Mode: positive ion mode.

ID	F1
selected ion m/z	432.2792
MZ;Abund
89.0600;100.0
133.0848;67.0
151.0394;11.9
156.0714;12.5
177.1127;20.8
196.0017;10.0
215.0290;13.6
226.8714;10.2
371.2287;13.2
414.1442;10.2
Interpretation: Best ion formula, uncertain: C18H42NO10+. (p = 0.57). Observed at 3.2 min.
Fragment ions: 151.0394 = C8H7O3+; 133.0848 = C6H13O3+; 89.0600 = C4H9O2+

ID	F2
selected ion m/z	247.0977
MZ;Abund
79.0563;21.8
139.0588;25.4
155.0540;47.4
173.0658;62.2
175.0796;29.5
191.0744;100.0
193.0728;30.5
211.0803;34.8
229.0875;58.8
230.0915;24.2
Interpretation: Neutral losses: H2O to 229.0875. Observed at 3.9 min.

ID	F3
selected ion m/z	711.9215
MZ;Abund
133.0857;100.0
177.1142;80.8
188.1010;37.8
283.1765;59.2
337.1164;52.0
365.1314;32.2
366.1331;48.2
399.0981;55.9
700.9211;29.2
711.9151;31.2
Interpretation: By mass alone: 133.0857 C6H13O3+. Commonly read as 133.0857 (polyethylene glycol unit), though other structures fit. Observed at 4.3 min.

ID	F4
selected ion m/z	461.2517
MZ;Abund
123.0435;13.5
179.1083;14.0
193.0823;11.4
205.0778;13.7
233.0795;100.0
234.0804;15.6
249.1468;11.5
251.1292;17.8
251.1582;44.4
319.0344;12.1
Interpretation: Best ion formula, uncertain: C24H38NaO7+. This scan alone may not settle the call. (p = 0.63). Observed at 4.7 min.
Fragment ions: 249.1468 = C15H21O3+; 233.0795 = C13H13O4+; 193.0823 = C9H14NaO3+; 123.0435 = C7H7O2+

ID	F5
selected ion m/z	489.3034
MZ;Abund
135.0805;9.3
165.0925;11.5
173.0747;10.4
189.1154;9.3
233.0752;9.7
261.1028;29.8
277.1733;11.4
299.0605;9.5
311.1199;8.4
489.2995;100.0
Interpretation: By mass alone: 135.0805 C9H11O+. Observed at 5.5 min.

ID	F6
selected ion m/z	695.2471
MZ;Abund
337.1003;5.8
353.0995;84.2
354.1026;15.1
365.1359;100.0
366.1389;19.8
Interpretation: Candidate ion formulas, none certain: C28H43N2O18+ 0.19. Observed at 5.5 min.

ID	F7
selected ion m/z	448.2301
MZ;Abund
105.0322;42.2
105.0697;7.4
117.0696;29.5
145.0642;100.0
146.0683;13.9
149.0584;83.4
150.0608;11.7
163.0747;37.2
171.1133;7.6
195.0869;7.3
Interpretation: By mass alone: 117.0696 C9H9+, 105.0697 C8H9+. Observed at 6.3 min.

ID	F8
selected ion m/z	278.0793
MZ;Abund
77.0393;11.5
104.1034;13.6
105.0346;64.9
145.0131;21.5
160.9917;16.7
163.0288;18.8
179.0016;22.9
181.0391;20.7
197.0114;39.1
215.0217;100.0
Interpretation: By mass alone: 145.0131 C5H5O5+. Observed at 6.8 min.

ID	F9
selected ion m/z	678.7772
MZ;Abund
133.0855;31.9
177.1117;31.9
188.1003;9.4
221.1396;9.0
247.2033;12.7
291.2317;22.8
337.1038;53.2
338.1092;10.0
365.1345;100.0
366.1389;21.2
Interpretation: By mass alone: 133.0855 C6H13O3+. Commonly read as 133.0855 (polyethylene glycol unit), though other structures fit. Observed at 6.8 min.

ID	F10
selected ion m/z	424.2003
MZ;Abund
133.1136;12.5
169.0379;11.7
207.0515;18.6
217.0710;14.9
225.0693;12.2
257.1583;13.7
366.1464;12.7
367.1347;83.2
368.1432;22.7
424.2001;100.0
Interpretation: Best ion formula, uncertain: C20H32NaO8+. What was isolated is the M+1 isotope of that ion. Observed at 7.3 min.

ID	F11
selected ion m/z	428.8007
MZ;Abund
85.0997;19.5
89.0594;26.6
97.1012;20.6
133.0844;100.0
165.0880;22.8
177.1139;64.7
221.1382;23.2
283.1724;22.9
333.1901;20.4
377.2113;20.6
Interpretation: By mass alone: 97.1012 C7H13+, 89.0594 C4H9O2+. Commonly read as 89.0594 (polyethylene glycol unit), though other structures fit. Observed at 7.5 min.

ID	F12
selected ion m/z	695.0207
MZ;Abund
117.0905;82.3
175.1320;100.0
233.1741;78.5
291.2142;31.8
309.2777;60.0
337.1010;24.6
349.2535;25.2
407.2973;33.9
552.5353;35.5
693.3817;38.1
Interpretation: Not annotated. Observed at 9.0 min.

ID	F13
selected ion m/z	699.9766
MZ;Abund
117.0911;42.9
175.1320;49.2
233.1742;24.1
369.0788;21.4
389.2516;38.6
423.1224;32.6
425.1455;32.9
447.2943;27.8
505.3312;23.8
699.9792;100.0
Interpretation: By mass alone: 117.0911 C6H13O2+. Observed at 9.1 min.

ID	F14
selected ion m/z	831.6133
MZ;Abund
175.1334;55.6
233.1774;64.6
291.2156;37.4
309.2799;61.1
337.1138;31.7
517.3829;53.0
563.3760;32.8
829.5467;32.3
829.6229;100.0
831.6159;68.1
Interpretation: No confident match or formula. Observed at 10.3 min.

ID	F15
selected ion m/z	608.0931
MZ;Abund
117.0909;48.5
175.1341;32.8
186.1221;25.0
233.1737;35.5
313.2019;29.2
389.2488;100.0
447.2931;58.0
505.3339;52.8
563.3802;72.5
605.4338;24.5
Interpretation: By mass alone: 117.0909 C6H13O2+. Observed at 11.0 min.

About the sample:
Source: Homo sapiens
Acquired on: maXis
Study design: Swab samples from pediatric cystic fibrosis patients were profiled by LC-MS/MS for metabolomics.
Method: maXis LC-MS/MS
Clinical group: pediatric cystic fibrosis
Data set: Pediatric CF samples
Keywords: Cystic fibrosis, pediatric
